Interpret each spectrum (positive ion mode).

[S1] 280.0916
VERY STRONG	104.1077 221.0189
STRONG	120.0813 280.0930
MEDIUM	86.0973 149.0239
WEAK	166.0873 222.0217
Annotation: Small ions: 120.0813 C8H10N+, 86.0973 C5H12N+. No formula scored well. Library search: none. RT = 687 s

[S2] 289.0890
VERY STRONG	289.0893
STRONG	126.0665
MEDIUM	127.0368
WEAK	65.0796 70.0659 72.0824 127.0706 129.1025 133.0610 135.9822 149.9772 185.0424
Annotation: Small ions: 70.0659 C4H8N+. No formula scored well. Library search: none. RT = 689 s

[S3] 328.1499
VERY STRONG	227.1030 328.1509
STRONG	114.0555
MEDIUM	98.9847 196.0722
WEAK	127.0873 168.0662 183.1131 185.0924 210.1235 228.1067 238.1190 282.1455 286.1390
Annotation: Small ions: 114.0555 C5H8NO2+. No formula scored well. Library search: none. RT = 690 s

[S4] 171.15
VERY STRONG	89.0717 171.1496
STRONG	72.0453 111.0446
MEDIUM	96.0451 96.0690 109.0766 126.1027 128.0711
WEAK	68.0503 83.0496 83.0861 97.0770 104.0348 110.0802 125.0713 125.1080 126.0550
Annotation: Small ions: 97.0770 C5H9N2+, 89.0717 C3H9N2O+, 83.0861 C6H11+, 72.0453 C3H6NO+. No formula scored well. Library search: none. RT = 690 s

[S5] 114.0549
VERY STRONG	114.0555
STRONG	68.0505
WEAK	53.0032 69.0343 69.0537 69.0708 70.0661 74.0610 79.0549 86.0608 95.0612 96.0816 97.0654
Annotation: Small ions: 68.0505 C4H6N+. No formula scored well. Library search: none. RT = 692 s

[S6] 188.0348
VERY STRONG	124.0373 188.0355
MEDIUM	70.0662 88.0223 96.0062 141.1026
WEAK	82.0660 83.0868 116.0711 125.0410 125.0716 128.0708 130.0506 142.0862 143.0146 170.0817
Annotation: No formula scored well. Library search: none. RT = 693 s

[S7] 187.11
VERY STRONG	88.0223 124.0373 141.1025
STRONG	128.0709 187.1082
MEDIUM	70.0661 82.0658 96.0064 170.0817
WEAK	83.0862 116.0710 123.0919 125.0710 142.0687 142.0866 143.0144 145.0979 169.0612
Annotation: Small ions: 116.0710 C5H10NO2+, 83.0862 C6H11+, 82.0658 C5H8N+, 70.0661 C4H8N+. No formula scored well. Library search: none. RT = 695 s

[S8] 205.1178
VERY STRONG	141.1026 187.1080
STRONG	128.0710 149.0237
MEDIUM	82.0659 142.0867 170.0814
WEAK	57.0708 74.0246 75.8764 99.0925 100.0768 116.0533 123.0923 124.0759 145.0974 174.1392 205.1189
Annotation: Small ions: 145.0974 C6H13N2O2+, 82.0659 C5H8N+, 74.0246 C2H4NO2+, 57.0708 C4H9+. No formula scored well. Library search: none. RT = 696 s

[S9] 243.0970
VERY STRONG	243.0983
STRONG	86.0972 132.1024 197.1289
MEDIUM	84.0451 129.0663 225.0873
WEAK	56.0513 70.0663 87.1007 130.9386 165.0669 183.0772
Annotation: Small ions: 129.0663 C5H9N2O2+, 86.0972 C5H12N+, 84.0451 C4H6NO+, 70.0663 C4H8N+. No formula scored well. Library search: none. RT = 698 s

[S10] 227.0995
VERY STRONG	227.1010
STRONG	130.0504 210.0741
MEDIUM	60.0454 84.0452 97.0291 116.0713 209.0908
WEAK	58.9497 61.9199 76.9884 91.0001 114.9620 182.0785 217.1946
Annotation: Small ions: 130.0504 C5H8NO3+, 116.0713 C5H10NO2+, 84.0452 C4H6NO+, 60.0454 C2H6NO+. No formula scored well. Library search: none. RT = 698 s

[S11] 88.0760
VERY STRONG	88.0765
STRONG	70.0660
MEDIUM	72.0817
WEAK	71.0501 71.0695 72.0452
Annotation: Small ions: 72.0817 C4H10N+, 72.0452 C3H6NO+, 71.0501 C4H7O+, 70.0660 C4H8N+. No formula scored well. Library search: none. RT = 699 s

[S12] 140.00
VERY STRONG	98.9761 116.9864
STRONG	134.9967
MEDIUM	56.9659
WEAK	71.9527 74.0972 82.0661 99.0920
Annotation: Likely inorganic or metal-containing ion. RT = 699 s

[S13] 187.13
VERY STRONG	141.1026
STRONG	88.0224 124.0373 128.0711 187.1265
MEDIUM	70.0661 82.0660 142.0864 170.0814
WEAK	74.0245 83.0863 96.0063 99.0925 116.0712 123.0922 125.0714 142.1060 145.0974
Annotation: No formula scored well. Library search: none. RT = 700 s

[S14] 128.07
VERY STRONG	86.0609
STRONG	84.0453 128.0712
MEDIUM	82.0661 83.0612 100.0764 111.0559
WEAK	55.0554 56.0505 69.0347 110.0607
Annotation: Small ions: 100.0764 C5H10NO+, 86.0609 C4H8NO+, 84.0453 C4H6NO+, 83.0612 C4H7N2+, 82.0661 C5H8N+. No formula scored well. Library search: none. RT = 703 s

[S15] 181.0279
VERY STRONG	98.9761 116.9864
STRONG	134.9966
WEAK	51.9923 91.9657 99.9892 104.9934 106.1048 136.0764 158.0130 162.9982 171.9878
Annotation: Probably not a sample metabolite as such: calcium adduct ion, CaC6H9N2O2+. RT = 703 s

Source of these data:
Mass spectrometer: Q Exactive
Preparation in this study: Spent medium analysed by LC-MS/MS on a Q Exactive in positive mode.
Material: spent medium
Run type: medium control
Treatment: no bacteria (control)
Method: Q Exactive, positive mode, LC-MS/MS
Data set: Avena isolates exudates uptake
